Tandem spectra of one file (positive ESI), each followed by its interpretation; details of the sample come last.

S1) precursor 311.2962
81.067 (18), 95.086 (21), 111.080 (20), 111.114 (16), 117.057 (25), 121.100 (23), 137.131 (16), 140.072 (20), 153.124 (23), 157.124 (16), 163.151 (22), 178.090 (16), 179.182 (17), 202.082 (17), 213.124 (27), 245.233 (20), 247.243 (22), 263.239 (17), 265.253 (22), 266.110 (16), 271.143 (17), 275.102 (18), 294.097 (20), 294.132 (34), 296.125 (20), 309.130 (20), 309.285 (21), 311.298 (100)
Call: Composition C20H39O2+; not identified further. This scan alone may not settle the call. Some main peaks are unassigned, so the spectrum may be mixed. Observed at 1.6 min.

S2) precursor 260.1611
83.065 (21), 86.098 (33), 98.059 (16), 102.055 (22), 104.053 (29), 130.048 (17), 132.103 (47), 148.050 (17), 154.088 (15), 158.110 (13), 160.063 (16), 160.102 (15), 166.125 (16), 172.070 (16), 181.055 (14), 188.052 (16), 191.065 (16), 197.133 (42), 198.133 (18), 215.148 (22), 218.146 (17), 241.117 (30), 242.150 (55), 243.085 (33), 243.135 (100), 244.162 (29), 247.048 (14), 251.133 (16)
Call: Precursor loses NH3 to 243.135, H2O to 242.150. Candidate ion formulas, none certain: C11H22N3O4+ (31% of fragment height). Top candidate: [M+H]+ of C11H21N3O4. Assuming C11H22N3O4+: peaks explained: 243.135 C11H19N2O4+, 242.150 C11H20N3O3+, 154.088 C8H12NO2+, 132.103 C6H14NO2+, 102.055 C4H8NO2+. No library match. Observed at 1.6 min.

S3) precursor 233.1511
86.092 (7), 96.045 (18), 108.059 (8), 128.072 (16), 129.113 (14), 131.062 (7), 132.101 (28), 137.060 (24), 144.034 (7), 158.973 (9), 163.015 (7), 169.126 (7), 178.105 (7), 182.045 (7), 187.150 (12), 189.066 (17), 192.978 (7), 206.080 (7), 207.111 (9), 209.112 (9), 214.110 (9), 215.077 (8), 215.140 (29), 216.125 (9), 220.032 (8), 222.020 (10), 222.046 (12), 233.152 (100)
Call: Ion formula probably C10H21N2O4+. Observed at 1.6 min.

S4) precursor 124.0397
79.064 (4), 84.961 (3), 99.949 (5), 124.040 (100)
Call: Ion formula probably C6H6NO2+. Observed at 1.6 min.

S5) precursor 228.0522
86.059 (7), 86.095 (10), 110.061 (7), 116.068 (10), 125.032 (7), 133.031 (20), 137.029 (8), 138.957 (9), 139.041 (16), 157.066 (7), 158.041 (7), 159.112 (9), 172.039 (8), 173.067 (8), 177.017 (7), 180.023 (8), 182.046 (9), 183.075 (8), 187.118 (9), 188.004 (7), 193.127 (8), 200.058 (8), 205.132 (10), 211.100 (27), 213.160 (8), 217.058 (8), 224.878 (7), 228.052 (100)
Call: Ion formula probably C9H10NO6+. This scan alone may not settle the call. Observed at 1.6 min.

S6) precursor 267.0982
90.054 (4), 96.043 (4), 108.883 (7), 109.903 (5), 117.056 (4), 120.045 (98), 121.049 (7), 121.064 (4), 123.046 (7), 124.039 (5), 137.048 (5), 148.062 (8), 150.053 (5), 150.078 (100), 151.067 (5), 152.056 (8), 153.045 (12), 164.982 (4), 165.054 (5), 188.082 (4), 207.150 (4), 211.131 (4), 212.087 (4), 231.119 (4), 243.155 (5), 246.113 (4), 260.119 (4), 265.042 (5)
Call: Ion formula probably C12H15N2O5+. Observed at 1.6 min.
Peak assignments: 165.054 C9H9O3+; 152.056 C4H10NO5+; 148.062 C5H10NO4+; 124.039 C6H6NO2+; 123.046 C7H7O2+; 120.045 C7H6NO+; 117.056 C5H9O3+; 90.054 C3H8NO2+
Candidates for C12H14N2O5 [M+H]+, with the chance of each: Aminobenzoyl-glutamate, Nc1ccc(C(=O)NC(CCC(=O)O)C(=O)O)cc1 (25%); other (75%)

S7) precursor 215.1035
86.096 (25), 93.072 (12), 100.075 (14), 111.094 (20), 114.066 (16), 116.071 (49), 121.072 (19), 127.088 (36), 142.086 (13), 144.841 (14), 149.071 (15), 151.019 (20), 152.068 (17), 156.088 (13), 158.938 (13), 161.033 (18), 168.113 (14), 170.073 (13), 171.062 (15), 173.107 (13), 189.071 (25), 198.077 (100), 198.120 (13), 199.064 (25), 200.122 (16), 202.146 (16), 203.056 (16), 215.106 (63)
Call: Precursor loses NH3 to 198.077. Candidate ion formulas, none certain: C9H15N2O4+ (37% of fragment height). Top candidate: [M+H]+ of C9H14N2O4. Assuming C9H15N2O4+: main product ions: 198.077 C9H12NO4+, 149.071 C8H9N2O+, 142.086 C7H12NO2+, 127.088 C6H11N2O+, 116.071 C5H10NO2+, 100.075 C5H10NO+, 86.096 C5H12N+. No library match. Observed at 1.6 min.

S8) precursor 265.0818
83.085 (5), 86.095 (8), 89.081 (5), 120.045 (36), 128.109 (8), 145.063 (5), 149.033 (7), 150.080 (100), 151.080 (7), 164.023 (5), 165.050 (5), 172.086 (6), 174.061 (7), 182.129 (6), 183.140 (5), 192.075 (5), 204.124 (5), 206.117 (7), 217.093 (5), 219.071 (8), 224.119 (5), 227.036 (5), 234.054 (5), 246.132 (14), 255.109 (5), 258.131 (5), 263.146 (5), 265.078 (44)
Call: Ion formula probably C10H14N2NaO5+. This ion alone may not settle the call. Observed at 1.6 min.
Peak assignments: 265.078 C10H14N2NaO5+ (precursor); 165.050 C4H9N2O5+; 149.033 C5H6N2NaO2+; 145.063 C8H10NaO+; 120.045 C7H6NO+; 86.095 C5H12N+; 83.085 C6H11+

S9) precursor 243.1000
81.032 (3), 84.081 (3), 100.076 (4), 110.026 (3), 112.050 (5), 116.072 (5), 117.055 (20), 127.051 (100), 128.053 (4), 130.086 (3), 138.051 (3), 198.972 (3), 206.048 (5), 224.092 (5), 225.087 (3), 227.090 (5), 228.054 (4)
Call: C10H15N2O5+; most likely C10H14N2O5 as [M+H]+. No structure assigned. This scan alone may not settle the call. Observed at 1.6 min.
Peak assignments: 127.051 C5H7N2O2+; 117.055 C5H9O3+; 116.072 C5H10NO2+; 100.076 C5H10NO+
Candidates for C10H14N2O5 [M+H]+, with the chance of each: Thymidine, Cc1cn(C2CC(O)C(CO)O2)c(=O)[nH]c1=O (13%); Cc1cn(C2OCC(O)C2CO)c(=O)nc1O (4%); other (83%)

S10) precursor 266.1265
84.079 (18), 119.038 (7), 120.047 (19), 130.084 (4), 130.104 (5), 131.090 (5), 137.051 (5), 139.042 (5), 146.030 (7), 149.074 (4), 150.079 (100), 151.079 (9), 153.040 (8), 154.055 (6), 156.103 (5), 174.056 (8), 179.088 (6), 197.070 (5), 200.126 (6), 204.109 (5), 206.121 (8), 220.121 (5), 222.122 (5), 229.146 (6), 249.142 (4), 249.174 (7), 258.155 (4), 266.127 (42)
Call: Ion formula probably C11H16N5O3+. This scan alone may not settle the call. Observed at 1.7 min.
Peak assignments: 266.127 C11H16N5O3+ (precursor); 220.121 C10H14N5O+; 156.103 C8H14NO2+; 153.040 C5H5N4O2+; 150.079 C6H8N5+

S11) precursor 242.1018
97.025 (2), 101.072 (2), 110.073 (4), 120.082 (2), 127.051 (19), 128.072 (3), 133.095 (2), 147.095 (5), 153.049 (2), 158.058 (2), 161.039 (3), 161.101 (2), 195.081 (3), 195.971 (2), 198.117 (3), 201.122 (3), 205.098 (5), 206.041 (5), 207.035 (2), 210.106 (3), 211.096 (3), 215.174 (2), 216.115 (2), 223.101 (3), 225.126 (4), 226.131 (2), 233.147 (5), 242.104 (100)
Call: Ion formula probably C11H16NO5+. This scan alone may not settle the call. Observed at 1.7 min.

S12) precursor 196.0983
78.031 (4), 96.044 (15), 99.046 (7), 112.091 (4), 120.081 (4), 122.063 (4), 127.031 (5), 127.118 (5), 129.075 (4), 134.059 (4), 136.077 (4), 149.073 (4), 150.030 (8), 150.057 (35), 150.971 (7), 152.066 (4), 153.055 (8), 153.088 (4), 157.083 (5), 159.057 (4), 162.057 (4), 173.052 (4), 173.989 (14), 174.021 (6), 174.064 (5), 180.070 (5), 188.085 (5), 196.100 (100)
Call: Precursor loses C2H6O to 150.057, C2H4O2 to 136.077. By mass alone: 136.077 C8H10NO+, 99.046 C5H7O2+. No confident formula. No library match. Observed at 1.7 min.

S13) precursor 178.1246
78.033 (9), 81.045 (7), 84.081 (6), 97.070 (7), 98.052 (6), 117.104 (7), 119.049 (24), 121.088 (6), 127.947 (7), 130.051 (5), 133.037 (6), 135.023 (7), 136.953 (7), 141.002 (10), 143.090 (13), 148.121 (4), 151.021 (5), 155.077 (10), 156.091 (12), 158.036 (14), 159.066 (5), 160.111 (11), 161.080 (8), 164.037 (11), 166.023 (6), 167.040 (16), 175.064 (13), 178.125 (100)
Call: Ion formula probably C11H16NO+. This scan alone may not settle the call. Observed at 1.7 min.

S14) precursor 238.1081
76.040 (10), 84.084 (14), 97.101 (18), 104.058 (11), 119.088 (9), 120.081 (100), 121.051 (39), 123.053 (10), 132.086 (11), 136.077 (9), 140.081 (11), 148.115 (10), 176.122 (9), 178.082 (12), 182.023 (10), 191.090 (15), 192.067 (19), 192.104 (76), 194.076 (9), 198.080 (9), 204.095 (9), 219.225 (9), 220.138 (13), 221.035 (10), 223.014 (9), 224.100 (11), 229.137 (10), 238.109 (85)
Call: C12H16NO4+; most likely C12H15NO4 as [M+H]+. No structure assigned. Observed at 1.7 min.
Peak assignments: 238.109 C12H16NO4+ (precursor); 192.104 C11H14NO2+; 192.067 C10H10NO3+; 136.077 C8H10NO+; 121.051 C4H9O4+; 120.081 C8H10N+; 97.101 C7H13+; 76.040 C2H6NO2+
Candidates for C12H15NO4 [M+H]+, with the chance of each: N-lactoyl-phenylalanine, CC(O)C(=O)NC(Cc1ccccc1)C(=O)O (13%); 2-[(2-methoxyacetyl)amino]-3-phenylpropanoic acid, COCC(=O)NC(Cc1ccccc1)C(=O)O (7%); other (80%)

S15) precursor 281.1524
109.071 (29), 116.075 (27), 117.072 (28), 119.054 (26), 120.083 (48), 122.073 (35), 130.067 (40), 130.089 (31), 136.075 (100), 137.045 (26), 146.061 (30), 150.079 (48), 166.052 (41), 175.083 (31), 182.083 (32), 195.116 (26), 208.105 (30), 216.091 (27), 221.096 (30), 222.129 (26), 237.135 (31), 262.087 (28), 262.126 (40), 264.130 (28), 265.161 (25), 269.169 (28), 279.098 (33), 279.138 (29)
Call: Candidate ion formulas, none certain: C11H25N2O4S+ (57% of fragment height); C14H21N2O4+ (54% of fragment height). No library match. Observed at 1.7 min.

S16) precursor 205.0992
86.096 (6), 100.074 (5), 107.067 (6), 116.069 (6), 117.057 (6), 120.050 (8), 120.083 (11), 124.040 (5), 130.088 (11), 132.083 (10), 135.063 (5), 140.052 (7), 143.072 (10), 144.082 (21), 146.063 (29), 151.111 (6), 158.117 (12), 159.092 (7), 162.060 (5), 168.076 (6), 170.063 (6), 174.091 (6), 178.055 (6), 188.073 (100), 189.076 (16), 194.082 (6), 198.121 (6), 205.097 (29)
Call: Composition C11H13N2O2+; not identified further. This scan alone may not settle the call. Observed at 1.7 min.

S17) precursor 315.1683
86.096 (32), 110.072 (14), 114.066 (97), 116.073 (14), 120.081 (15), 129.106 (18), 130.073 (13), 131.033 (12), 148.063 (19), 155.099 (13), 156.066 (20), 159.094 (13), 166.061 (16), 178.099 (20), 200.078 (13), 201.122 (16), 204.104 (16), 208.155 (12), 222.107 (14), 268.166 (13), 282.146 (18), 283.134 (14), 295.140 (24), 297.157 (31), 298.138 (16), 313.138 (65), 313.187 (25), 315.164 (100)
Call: Precursor loses H2O to 297.157. By mass alone: 86.096 C5H12N+. No confident formula. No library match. Observed at 1.7 min.

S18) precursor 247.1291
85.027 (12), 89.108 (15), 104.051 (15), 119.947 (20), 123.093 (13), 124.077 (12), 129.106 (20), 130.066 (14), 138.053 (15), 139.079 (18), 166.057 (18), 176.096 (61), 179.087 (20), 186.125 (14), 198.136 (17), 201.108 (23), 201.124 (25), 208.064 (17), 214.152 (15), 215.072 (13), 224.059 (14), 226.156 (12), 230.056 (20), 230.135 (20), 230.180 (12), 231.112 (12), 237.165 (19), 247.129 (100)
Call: Ion formula probably C10H19N2O5+. This scan alone may not settle the call. Observed at 1.7 min.

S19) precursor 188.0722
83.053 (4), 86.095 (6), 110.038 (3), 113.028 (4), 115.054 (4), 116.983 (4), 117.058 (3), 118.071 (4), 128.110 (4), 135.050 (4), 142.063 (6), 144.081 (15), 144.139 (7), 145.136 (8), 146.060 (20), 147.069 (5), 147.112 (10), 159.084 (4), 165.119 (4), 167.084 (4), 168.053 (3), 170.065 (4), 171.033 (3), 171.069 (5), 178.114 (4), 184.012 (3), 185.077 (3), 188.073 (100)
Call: Ion formula probably C11H10NO2+. Observed at 1.7 min.

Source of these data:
Organism: Mus musculus
Instrument: maXis
Preparation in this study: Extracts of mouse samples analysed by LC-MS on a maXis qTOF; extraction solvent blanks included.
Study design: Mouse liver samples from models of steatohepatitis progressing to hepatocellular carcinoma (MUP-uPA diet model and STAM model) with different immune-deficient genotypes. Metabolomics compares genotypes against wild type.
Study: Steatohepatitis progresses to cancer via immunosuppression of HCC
